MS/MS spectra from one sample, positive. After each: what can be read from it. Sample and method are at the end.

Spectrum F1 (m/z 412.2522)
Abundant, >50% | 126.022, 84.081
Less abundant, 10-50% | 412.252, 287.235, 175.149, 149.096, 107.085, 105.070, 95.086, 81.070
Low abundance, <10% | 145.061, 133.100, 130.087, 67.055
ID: A weak lead: FA 20:4 amide of taurine, C22H37NO4S, [M+H]+. A better scan would help confirm this. Confidence 0.54. tR 377 s.
Assigned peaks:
  67.055 C5H7+
  81.070 C6H9+
  84.081 C5H10N+
  95.086 C7H11+
  105.070 C8H9+
  107.085 C8H11+
  126.022 C2H8NO3S+
  130.087 C6H12NO2+
  133.100 C10H13+
  149.096 C10H13O+
  175.149 C13H19+
  412.252 C22H38NO4S+ (precursor)

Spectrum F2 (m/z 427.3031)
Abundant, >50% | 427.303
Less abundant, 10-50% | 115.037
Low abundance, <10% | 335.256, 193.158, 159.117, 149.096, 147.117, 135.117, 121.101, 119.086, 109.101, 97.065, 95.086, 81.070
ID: Composition C22H44NaO6+; not identified further. A better scan would help confirm this. Confidence 0.92. tR 378 s.
Assigned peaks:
  95.086 C7H11+
  97.065 C6H9O+
  109.101 C8H13+
  115.037 C3H8NaO3+
  119.086 C9H11+
  121.101 C9H13+
  149.096 C10H13O+
  335.256 C19H36NaO3+ loss of C3H8O3
  427.303 C22H44NaO6+ (precursor)

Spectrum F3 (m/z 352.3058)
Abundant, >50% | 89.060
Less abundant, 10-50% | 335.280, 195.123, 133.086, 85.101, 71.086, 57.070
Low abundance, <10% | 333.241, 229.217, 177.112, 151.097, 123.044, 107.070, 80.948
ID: [M+NH4]+ of C18H38O5; a weak lead is 2-[2-[2-(2-decoxyethoxy)ethoxy]ethoxy]ethanol, CCCCCCCCCCOCCOCCOCCOCCO or something close to it. Likely class: Organooxygen compounds. Confidence 0.61. tR 378 s.
Possible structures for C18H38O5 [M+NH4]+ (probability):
  2-[2-[2-(2-decoxyethoxy)ethoxy]ethoxy]ethanol, CCCCCCCCCCOCCOCCOCCOCCO, p=0.61
  2-[2-[2-[2-(8-methylnonoxy)ethoxy]ethoxy]ethoxy]ethanol, CC(C)CCCCCCCOCCOCCOCCOCCO, p=0.07
  none of these, p=0.32
Assigned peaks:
  57.070 C4H9+
  71.086 C5H11+
  85.101 C6H13+
  107.070 C4H11O3+
  151.097 C6H15O4+
  195.123 C8H19O5+
  335.280 C18H39O5+ loss of NH3

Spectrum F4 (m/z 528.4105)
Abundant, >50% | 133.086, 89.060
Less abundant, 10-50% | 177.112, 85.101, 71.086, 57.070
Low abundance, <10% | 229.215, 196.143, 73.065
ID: [M+NH4]+ of C26H54O9; probably CCCCCCCCCCOCCOCCOCCOCCOCCOCCOCCOCCO or a near isomer. Likely class: Organooxygen compounds. Confidence 0.71. tR 378 s.
Possible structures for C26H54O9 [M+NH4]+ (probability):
  CCCCCCCCCCOCCOCCOCCOCCOCCOCCOCCOCCO, p=0.71
  none of these, p=0.29
Assigned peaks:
  57.070 C4H9+
  71.086 C5H11+
  73.065 C4H9O+
  85.101 C6H13+
  89.060 C4H9O2+
  133.086 C6H13O3+
  177.112 C8H17O4+
  229.215 C14H29O2+

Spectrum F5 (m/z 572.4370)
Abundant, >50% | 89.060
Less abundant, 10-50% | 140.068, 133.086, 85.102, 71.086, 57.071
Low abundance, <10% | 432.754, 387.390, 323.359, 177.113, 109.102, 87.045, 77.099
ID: [M+NH4]+ of C28H58O10; a weak lead is CCCCCCCCCCOCCOCCOCCOCCOCCOCCOCCOCCOCCO or something close to it. Likely class: Organooxygen compounds. Confidence 0.50. tR 379 s.
Possible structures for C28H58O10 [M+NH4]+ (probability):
  CCCCCCCCCCOCCOCCOCCOCCOCCOCCOCCOCCOCCO, p=0.50
  CC(C)CCCCCCCOCCOCCOCCOCCOCCOCCOCCOCCOCCO, p=0.04
  none of these, p=0.46
Assigned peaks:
  57.071 C4H9+
  71.086 C5H11+
  85.102 C6H13+
  87.045 C4H7O2+
  89.060 C4H9O2+
  109.102 C8H13+
  133.086 C6H13O3+
  177.113 C8H17O4+

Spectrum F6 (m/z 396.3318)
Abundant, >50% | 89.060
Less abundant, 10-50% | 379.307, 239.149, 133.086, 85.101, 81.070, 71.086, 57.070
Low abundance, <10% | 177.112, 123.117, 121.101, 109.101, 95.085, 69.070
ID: [M+NH4]+ of C20H42O6; a weak lead is 2-[2-[2-[2-(2-decoxyethoxy)ethoxy]ethoxy]ethoxy]ethanol, CCCCCCCCCCOCCOCCOCCOCCOCCO or something close to it. Likely class: Organooxygen compounds. Confidence 0.50. tR 379 s.
Possible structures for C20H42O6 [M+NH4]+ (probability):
  2-[2-[2-[2-(2-decoxyethoxy)ethoxy]ethoxy]ethoxy]ethanol, CCCCCCCCCCOCCOCCOCCOCCOCCO, p=0.50
  CCCCC(C)CCCCOCCOCCOCCOCCOCCO, p=0.06
  CCCCCCC(C)CCOCCOCCOCCOCCOCCO, p=0.05
  CC(C)CCCCCCCOCCOCCOCCOCCOCCO, p=0.04
  CCCCCC(C)CCCOCCOCCOCCOCCOCCO, p=0.04
  none of these, p=0.31
Assigned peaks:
  57.070 C4H9+
  69.070 C5H9+
  71.086 C5H11+
  81.070 C6H9+
  85.101 C6H13+
  89.060 C4H9O2+
  95.085 C7H11+
  109.101 C8H13+
  121.101 C9H13+
  123.117 C9H15+
  133.086 C6H13O3+
  177.112 C8H17O4+
  239.149 C10H23O6+
  379.307 C20H43O6+ loss of NH3

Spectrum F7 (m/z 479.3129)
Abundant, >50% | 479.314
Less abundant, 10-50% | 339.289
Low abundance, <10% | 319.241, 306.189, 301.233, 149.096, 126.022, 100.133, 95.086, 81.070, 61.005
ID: Ion formula probably C24H48O7P+. Another ion of the same compound would help confirm this. Confidence 0.88. tR 379 s.
Assigned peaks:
  81.070 C6H9+
  95.086 C7H11+
  149.096 C10H13O+
  319.241 C17H36O3P+
  339.289 C21H39O3+
  479.314 C24H48O7P+ (precursor)

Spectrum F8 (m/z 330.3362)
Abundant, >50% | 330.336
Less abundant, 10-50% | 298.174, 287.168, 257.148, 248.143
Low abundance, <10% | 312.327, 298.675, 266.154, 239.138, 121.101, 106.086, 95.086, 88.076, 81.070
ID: Ion formula probably C20H44NO2+. tR 380 s.

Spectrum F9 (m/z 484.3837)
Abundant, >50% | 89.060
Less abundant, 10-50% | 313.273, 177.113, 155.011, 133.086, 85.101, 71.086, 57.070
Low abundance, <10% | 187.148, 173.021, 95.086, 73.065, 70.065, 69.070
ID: [M+NH4]+ of C24H50O8; a weak lead is CCCCCCCCCCOCCOCCOCCOCCOCCOCCOCCO or something close to it. Likely class: Organooxygen compounds. Confidence 0.65. tR 380 s.
Possible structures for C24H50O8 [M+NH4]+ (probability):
  CCCCCCCCCCOCCOCCOCCOCCOCCOCCOCCO, p=0.65
  CC(C)CCCCCCCOCCOCCOCCOCCOCCOCCOCCO, p=0.03
  none of these, p=0.32
Assigned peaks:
  57.070 C4H9+
  69.070 C5H9+
  71.086 C5H11+
  73.065 C4H9O+
  85.101 C6H13+
  89.060 C4H9O2+
  95.086 C7H11+
  133.086 C6H13O3+
  177.113 C8H17O4+
  187.148 C14H19+

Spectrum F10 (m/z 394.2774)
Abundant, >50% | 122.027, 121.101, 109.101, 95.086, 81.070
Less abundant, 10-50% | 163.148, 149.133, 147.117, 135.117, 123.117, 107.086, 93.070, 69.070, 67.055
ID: Tentatively S-geranylgeranyl-cysteine, CC(C)=CCCC(C)=CCCC(C)=CCCC(C)=CCSCC(N)C(=O)O (C23H39NO2S, [M+H]+). Likely class: Prenol lipids. Confidence 0.59. tR 380 s.
Possible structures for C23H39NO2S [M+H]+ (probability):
  S-geranylgeranyl-cysteine, CC(C)=CCCC(C)=CCCC(C)=CCCC(C)=CCSCC(N)C(=O)O, p=0.59
  CC(C)=CCCC(C)=CCC(C=C(C)CCC=C(C)C)SCC(N)C(=O)O, p=0.06
  CC(C)=CCCC(C)=CCCC(C)=CCCC(C)=CCNC(CS)C(=O)O, p=0.05
  CC(C)=CCCC(C)=CCCC(C)=CCCC(C)=CCOC(=O)C(N)CS, p=0.03
  none of these, p=0.27
Assigned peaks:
  67.055 C5H7+
  69.070 C5H9+
  81.070 C6H9+
  93.070 C7H9+
  95.086 C7H11+
  107.086 C8H11+
  109.101 C8H13+
  121.101 C9H13+
  122.027 C3H8NO2S+
  123.117 C9H15+
  135.117 C10H15+
  147.117 C11H15+
  149.133 C11H17+
  163.148 C12H19+

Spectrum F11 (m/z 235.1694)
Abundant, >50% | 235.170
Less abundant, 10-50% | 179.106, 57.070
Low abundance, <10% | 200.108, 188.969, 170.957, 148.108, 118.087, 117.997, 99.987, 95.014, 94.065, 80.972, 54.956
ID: Composition C15H23O2+; not identified further. tR 382 s.

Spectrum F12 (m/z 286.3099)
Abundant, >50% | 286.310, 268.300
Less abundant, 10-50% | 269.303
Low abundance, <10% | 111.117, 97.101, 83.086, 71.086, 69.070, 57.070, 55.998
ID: [M+H]+ of C18H39NO; a weak lead is 1-aminooctadecan-4-ol, CCCCCCCCCCCCCCC(O)CCCN or something close to it. Confidence 0.53. tR 382 s.
Assigned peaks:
  69.070 C5H9+
  83.086 C6H11+
  268.300 C18H38N+ loss of H2O
  286.310 C18H40NO+ (precursor)

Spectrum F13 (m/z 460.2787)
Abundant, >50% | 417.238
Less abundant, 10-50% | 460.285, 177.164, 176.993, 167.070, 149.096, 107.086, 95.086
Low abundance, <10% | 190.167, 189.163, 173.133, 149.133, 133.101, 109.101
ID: Probably LPE O-16:1, C21H44NO6P, as [M+Na]+. Confidence 0.74. tR 382 s.
Assigned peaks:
  95.086 C7H11+
  107.086 C8H11+
  109.101 C8H13+
  133.101 C10H13+
  149.096 C10H13O+
  149.133 C11H17+
  167.070 C9H11O3+
  173.133 C13H17+
  176.993 C3H7NaO5P+
  177.164 C13H21+
  189.163 C14H21+
  417.238 C19H39NaO6P+ loss of C2H5N
  460.285 C21H44NNaO6P+ (precursor)

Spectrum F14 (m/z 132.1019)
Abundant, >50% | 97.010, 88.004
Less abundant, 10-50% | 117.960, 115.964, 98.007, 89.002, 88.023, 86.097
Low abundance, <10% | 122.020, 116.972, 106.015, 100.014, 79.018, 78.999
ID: Composition C6H14NO2+; not identified further. Some main peaks are unassigned, so the spectrum may be mixed. tR 383 s.

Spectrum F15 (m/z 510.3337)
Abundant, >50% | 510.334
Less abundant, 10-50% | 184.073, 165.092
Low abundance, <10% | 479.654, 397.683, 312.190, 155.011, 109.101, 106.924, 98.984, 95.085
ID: Small ions: 165.092 C10H13O2+, 109.101 C8H13+, 95.085 C7H11+. tR 384 s.

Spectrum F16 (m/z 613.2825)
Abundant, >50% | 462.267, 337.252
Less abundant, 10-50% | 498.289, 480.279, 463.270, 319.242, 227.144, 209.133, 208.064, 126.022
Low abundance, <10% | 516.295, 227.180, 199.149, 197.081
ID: Composition C26H49N2O10S2+; not identified further. Likely class: Steroids and steroid derivatives. Confidence 0.99. tR 386 s.
Assigned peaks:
  126.022 C2H8NO3S+
  197.081 C10H13O4+
  199.149 C15H19+
  208.064 C7H14NO4S+
  227.144 C16H19O+
  227.180 C17H23+
  480.279 C22H42NO10+

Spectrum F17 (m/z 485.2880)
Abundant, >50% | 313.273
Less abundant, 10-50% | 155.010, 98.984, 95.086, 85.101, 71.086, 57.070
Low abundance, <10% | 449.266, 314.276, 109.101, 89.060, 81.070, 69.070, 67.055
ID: A weak lead: LPG 16:0, C22H45O9P, [M+H]+. Confidence 0.67. tR 386 s.
Assigned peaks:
  57.070 C4H9+
  71.086 C5H11+
  85.101 C6H13+
  89.060 C4H9O2+
  95.086 C7H11+
  98.984 H4O4P+
  109.101 C8H13+
  155.010 C3H8O5P+
  313.273 C19H37O3+

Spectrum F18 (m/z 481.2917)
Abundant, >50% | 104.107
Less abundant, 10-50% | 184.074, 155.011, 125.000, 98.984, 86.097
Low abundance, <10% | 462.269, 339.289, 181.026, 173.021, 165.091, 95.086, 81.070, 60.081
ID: Small ions: 104.107 C5H14NO+, 95.086 C7H11+, 86.097 C5H12N+, 81.070 C6H9+, 60.081 C3H10N+. tR 387 s.

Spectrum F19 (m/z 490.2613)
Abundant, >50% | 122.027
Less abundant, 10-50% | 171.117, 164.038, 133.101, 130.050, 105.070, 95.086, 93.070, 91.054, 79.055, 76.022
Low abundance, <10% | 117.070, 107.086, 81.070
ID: Tentative formulas, best first: C27H40NO5S+ (93% of fragment height). Under C27H40NO5S+: assigned ions: 171.117 C13H15+, 164.038 C5H10NO3S+, 133.101 C10H13+, 130.050 C5H8NO3+, 122.027 C3H8NO2S+, 117.070 C9H9+, 107.086 C8H11+, 105.070 C8H9+, 95.086 C7H11+, 93.070 C7H9+, 91.054 C7H7+, 81.070 C6H9+, 79.055 C6H7+, 76.022 C2H6NS+. tR 387 s.

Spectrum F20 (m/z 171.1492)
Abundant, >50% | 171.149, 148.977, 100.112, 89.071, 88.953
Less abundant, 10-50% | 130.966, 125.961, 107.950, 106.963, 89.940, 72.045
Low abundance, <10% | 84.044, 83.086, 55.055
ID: C9H19N2O+; most likely C9H18N2O as [M+H]+. No structure assigned. Some main peaks are unassigned, so the spectrum may be mixed. tR 388 s.

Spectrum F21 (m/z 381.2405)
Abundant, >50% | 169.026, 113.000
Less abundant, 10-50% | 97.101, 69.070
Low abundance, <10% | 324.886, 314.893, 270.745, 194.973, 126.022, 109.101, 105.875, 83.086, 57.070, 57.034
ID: Ion formula probably C18H38O6P+. Another ion of the same compound would help confirm this. Confidence 0.57. tR 389 s.
Assigned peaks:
  57.034 C3H5O+
  57.070 C4H9+
  69.070 C5H9+
  83.086 C6H11+
  97.101 C7H13+
  109.101 C8H13+
  113.000 CH6O4P+
  169.026 C4H10O5P+

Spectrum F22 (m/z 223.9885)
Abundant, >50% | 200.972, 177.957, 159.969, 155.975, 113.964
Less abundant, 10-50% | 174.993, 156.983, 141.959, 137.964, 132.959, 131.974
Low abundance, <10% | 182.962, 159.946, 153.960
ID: Reads as inorganic or metal-containing ion. Confidence 0.80. tR 389 s.

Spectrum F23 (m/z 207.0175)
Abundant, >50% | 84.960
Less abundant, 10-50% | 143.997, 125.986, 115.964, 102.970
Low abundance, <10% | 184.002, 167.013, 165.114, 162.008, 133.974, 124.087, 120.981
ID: Reads as inorganic or metal-containing ion. Confidence 0.80. tR 391 s.

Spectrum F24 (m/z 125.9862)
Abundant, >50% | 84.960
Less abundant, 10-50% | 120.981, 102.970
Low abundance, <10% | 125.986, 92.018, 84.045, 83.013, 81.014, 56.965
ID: Likely calcium adduct ion: CaC3H4NO2+. Confidence 0.65. tR 392 s.

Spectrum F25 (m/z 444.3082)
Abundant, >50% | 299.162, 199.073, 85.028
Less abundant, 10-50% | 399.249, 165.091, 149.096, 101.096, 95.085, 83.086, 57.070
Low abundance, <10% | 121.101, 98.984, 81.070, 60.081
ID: C20H47NO7P+; most likely C20H43O7P as [M+NH4]+. No structure assigned. A better scan would help confirm this. Confidence 0.81. tR 392 s.
Assigned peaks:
  57.070 C4H9+
  81.070 C6H9+
  83.086 C6H11+
  85.028 C4H5O2+
  95.085 C7H11+
  98.984 H4O4P+
  101.096 C6H13O+
  121.101 C9H13+
  149.096 C10H13O+
  165.091 C10H13O2+
  199.073 C6H16O5P+
  299.162 C12H28O6P+
  399.249 C18H40O7P+ loss of C2H7N

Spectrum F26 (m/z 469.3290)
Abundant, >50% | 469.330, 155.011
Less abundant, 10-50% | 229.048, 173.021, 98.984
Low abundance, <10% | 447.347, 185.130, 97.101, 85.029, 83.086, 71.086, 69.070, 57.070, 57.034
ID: Ion formula probably C23H50O7P+. Confidence 0.56. tR 393 s.
Assigned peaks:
  57.034 C3H5O+
  69.070 C5H9+
  71.086 C5H11+
  85.029 C4H5O2+
  97.101 C7H13+
  98.984 H4O4P+
  155.011 C3H8O5P+
  173.021 C3H10O6P+
  229.048 C6H14O7P+
  469.330 C23H50O7P+ (precursor)

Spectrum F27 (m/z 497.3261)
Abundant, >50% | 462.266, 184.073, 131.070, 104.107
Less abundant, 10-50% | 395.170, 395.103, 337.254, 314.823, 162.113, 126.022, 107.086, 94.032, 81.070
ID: Small ions: 162.113 C7H16NO3+, 131.070 C6H11O3+, 107.086 C8H11+, 104.107 C5H14NO+, 81.070 C6H9+. tR 396 s.

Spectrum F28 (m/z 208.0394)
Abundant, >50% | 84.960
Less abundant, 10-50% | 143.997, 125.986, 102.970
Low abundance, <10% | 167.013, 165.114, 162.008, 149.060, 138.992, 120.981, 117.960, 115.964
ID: Likely calcium adduct ion: CaC7H10N3O2+. Confidence 0.80. tR 396 s.

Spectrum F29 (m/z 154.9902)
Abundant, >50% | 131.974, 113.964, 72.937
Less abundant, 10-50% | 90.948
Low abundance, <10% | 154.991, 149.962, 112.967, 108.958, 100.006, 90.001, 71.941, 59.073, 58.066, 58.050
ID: Reads as inorganic or metal-containing ion. Confidence 0.80. tR 396 s.
